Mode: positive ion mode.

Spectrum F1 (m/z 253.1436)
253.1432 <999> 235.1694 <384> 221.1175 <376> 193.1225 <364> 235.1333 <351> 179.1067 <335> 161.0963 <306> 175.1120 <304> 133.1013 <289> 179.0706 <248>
The ion is C14H21O4+. Retention time: 7.1 min.

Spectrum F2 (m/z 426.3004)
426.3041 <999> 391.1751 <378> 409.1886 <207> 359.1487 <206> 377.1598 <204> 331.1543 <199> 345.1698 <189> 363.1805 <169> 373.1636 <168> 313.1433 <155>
No annotation. Retention time: 7.1 min.

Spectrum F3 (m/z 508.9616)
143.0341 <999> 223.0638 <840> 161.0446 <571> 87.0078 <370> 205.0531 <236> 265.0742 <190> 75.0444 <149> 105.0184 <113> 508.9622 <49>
Low-mass fragments fit 161.0446 C6H9O5+, 143.0341 C6H7O4+, 87.0078 C3H3O3+. Retention time: 6.6 min.

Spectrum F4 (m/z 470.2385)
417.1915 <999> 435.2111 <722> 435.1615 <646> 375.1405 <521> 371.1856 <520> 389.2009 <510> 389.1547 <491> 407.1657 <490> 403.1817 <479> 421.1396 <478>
The ion is C23H36NO9+. Retention time: 6.6 min.

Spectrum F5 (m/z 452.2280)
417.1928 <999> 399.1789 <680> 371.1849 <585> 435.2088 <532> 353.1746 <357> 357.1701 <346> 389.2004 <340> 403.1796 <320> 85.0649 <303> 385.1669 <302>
Likely formula C23H30O8 ([M+NH4]+, ion C23H34NO8+). Retention time: 6.7 min.

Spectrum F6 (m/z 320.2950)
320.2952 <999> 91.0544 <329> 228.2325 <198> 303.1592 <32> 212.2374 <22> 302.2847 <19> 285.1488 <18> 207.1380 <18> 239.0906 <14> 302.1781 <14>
Ranked ion formulas (unconfirmed): C21H38NO+, score 0.91. Top candidate: [M+H]+ of C21H37NO. Low-mass fragments fit 91.0544 C7H7+. Often a marker: 91.0544 (benzyl or tropylium); isomers are possible. Retention time: 7.3 min.

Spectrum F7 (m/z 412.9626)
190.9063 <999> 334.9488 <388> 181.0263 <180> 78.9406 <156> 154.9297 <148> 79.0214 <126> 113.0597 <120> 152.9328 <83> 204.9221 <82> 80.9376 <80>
Reads as inorganic or metal-containing ion. Retention time: 6.4 min.

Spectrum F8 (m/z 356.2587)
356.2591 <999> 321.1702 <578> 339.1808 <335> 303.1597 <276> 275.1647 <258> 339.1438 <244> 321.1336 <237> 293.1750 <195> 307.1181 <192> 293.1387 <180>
Best ion formula, uncertain: C23H34NO2+. This scan alone may not settle the call. Some main peaks are unassigned, so the spectrum may be mixed. Retention time: 6.8 min.

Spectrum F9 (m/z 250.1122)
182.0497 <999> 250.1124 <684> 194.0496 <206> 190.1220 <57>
Likely N-(3-methylbut-2-enyl)-2-methylsulfanyl-7H-purin-6-amine, CSc1nc(NCC=C(C)C)c2[nH]cnc2n1 (C11H15N5S, [M+H]+). Retention time: 7.0 min.
Candidates for C11H15N5S [M+H]+, with the chance of each: N-(3-methylbut-2-enyl)-2-methylsulfanyl-7H-purin-6-amine, CSc1nc(NCC=C(C)C)c2[nH]cnc2n1 (0.75) | something else (0.25)

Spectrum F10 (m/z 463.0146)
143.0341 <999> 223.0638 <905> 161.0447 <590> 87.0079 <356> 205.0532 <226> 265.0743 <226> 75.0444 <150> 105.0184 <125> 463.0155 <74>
Ranked ion formulas (unconfirmed): C14H16N4O8PS2+, score 0.29. Low-mass fragments fit 161.0447 C6H9O5+, 143.0341 C6H7O4+, 87.0079 C3H3O3+. Retention time: 6.4 min.

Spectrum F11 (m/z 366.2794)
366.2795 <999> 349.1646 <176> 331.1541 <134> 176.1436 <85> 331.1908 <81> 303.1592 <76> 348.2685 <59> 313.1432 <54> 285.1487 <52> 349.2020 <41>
Mass differences fit H2O to 348.2685. Retention time: 7.1 min.

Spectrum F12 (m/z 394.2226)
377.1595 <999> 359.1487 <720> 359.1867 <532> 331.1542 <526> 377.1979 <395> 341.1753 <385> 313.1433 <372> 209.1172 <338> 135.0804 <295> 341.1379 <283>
Likely formula C21H28O6 ([M+NH4]+, ion C21H32NO6+). Retention time: 6.5 min.

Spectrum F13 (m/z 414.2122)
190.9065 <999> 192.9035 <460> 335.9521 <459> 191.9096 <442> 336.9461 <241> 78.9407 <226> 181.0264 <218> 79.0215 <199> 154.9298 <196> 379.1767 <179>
Likely formula C20H28O8 ([M+NH4]+, ion C20H32NO8+). Some main peaks are unassigned, so the spectrum may be mixed. Retention time: 6.4 min.

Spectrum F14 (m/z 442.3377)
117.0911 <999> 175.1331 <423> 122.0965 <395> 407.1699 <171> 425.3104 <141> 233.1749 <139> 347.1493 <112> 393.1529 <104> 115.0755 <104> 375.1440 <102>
The ion is C21H48NO8+. Class: Organooxygen compounds. This scan alone may not settle the call. Retention time: 6.9 min.

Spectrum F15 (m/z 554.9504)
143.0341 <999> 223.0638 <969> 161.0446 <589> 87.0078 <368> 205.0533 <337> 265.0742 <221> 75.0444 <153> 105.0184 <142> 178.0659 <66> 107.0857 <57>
Low-mass fragments fit 161.0446 C6H9O5+, 143.0341 C6H7O4+, 87.0078 C3H3O3+. Retention time: 6.9 min.

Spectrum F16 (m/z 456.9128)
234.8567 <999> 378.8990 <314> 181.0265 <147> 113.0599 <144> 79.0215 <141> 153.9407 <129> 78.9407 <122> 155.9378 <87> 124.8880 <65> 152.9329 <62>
Reads as inorganic or metal-containing ion. Retention time: 6.5 min.

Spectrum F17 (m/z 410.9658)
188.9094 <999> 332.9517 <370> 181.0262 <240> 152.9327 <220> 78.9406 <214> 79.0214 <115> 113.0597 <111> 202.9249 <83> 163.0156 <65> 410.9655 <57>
Reads as inorganic or metal-containing ion. Retention time: 6.4 min.

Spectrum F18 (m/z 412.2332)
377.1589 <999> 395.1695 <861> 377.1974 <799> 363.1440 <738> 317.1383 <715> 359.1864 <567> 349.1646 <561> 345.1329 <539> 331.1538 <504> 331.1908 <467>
Likely formula C21H30O7 ([M+NH4]+, ion C21H34NO7+). Retention time: 7.1 min.

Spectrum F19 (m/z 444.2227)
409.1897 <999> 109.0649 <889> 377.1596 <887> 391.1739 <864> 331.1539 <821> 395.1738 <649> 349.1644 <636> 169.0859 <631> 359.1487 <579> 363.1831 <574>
Best ion formula, uncertain: C21H34NO9+. Another ion of the same compound would help confirm this. Retention time: 6.8 min.

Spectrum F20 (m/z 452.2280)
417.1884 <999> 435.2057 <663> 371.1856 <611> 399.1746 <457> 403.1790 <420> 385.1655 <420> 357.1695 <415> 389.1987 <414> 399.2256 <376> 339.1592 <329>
The ion is C23H34NO8+. Retention time: 7.2 min.

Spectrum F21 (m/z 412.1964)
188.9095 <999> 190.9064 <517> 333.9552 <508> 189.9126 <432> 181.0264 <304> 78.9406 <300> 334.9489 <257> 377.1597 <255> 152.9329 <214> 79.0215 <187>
Likely formula C20H26O8 ([M+NH4]+, ion C20H30NO8+). Some main peaks are unassigned, so the spectrum may be mixed. Retention time: 6.4 min.

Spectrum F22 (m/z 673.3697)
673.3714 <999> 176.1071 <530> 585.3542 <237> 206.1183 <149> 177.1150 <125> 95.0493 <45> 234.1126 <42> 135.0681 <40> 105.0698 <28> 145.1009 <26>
Ranked ion formulas (unconfirmed): C36H53N2O10+, score 0.27. Low-mass fragments fit 105.0698 C8H9+, 95.0493 C6H7O+. Retention time: 6.4 min.

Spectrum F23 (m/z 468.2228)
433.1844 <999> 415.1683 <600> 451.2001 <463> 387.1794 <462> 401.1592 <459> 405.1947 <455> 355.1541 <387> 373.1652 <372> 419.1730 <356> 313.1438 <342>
Likely formula C23H30O9 ([M+NH4]+, ion C23H34NO9+). Retention time: 6.7 min.

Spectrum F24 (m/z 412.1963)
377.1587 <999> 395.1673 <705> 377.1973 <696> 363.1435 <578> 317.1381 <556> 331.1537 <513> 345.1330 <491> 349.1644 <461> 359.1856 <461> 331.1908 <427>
Likely formula C20H26O8 ([M+NH4]+, ion C20H30NO8+). Retention time: 6.9 min.

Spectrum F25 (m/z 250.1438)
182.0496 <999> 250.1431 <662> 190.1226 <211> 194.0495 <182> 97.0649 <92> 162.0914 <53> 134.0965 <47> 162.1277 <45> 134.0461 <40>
The ion is C14H20NO3+. Retention time: 6.9 min.

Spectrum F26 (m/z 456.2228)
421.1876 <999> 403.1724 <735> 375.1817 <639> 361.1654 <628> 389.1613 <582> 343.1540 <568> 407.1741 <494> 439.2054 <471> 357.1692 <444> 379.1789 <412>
Likely formula C22H30O9 ([M+NH4]+, ion C22H34NO9+). Retention time: 6.6 min.

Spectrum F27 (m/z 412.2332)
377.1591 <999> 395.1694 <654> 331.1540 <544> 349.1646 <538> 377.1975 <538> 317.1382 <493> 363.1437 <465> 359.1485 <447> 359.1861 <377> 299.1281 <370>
Likely formula C21H30O7 ([M+NH4]+, ion C21H34NO7+). Retention time: 6.7 min.

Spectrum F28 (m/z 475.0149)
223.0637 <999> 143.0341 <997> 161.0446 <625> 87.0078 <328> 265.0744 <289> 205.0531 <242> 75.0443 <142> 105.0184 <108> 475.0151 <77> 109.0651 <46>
Reads as metal adduct ion. Retention time: 7.0 min.

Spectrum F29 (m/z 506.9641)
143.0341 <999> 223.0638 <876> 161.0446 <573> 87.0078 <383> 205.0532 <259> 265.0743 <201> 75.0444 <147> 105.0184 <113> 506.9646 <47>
Low-mass fragments fit 161.0446 C6H9O5+, 143.0341 C6H7O4+, 87.0078 C3H3O3+. Retention time: 6.6 min.

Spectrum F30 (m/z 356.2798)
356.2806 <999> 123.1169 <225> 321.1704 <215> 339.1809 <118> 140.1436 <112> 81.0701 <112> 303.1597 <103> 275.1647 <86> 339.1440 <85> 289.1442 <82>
The ion is C20H38NO4+. Another ion of the same compound would help confirm this. Retention time: 7.2 min.

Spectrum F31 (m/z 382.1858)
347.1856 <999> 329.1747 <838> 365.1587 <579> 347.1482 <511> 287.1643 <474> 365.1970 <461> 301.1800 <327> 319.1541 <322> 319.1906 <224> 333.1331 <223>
Likely formula C19H24O7 ([M+NH4]+, ion C19H28NO7+). Retention time: 7.0 min.

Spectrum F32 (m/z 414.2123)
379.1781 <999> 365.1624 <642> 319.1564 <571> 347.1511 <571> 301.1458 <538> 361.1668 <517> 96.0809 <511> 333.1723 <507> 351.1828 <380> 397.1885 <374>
The ion is C20H32NO8+. This scan alone may not settle the call. Retention time: 7.0 min.

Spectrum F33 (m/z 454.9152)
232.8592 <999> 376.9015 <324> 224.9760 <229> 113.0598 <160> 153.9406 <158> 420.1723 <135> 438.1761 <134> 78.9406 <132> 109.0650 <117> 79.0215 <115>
Reads as inorganic or metal-containing ion. This scan alone may not settle the call. Retention time: 6.6 min.

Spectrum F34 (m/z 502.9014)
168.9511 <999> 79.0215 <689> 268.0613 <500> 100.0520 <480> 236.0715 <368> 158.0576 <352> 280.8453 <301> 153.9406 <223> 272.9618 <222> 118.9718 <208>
No confident match or formula. Retention time: 6.9 min.

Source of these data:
Source given for the study: Ocean Environmental Samples
MS platform: Q Exactive
Sample metadata: method: Q Exactive LC-MS
Title: 220420 PlumesBlooms EnvMetabOrbi
Keywords: Ocean
